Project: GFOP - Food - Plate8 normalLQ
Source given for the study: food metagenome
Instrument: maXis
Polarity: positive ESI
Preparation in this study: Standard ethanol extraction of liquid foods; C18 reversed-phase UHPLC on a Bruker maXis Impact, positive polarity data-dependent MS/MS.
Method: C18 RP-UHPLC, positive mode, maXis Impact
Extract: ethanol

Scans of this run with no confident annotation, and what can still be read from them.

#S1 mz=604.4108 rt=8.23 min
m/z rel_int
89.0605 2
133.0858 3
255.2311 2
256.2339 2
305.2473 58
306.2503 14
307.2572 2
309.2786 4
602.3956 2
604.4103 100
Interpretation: Tentative formulas, best first: C37H54N3O4+, score 0.11.

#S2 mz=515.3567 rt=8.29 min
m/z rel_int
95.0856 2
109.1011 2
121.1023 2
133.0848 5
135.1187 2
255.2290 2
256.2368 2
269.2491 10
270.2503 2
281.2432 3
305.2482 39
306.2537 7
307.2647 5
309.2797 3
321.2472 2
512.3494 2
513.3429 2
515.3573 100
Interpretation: The ion is C26H52NaO8+. Another ion of the same compound would help confirm this.

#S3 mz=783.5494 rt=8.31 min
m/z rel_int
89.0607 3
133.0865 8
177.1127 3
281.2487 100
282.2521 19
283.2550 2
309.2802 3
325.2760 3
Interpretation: Best ion formula, uncertain: C40H79O14+. Another ion of the same compound would help confirm this.

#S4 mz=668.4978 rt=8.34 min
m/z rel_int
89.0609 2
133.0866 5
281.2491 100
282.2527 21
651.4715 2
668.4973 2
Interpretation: Tentative formulas, best first: C40H66N3O5+, score 0.35.

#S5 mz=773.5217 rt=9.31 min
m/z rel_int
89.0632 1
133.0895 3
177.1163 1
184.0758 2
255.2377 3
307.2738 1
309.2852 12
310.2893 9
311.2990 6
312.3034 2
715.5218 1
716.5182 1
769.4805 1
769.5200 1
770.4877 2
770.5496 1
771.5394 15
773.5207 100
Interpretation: Best ion formula, uncertain: C40H77NaO10P+. The selected precursor is its M+2 isotope peak.

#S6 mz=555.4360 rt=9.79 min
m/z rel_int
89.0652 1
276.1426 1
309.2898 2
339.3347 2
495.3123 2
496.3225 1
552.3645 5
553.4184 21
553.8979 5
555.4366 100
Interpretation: Tentative formulas, best first: C31H59N2O6+, score 0.17.

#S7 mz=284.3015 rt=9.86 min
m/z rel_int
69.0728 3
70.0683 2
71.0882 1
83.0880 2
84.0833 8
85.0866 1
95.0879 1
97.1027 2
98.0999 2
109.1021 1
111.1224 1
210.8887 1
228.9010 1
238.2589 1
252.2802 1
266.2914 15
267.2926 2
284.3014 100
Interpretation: Neutral losses: H2O to 266.2914.

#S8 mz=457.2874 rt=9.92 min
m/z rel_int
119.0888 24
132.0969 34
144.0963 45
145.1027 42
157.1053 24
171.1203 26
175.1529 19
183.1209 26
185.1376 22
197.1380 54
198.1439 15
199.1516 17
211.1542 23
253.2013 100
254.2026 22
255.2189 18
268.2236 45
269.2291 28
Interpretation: Unassigned.
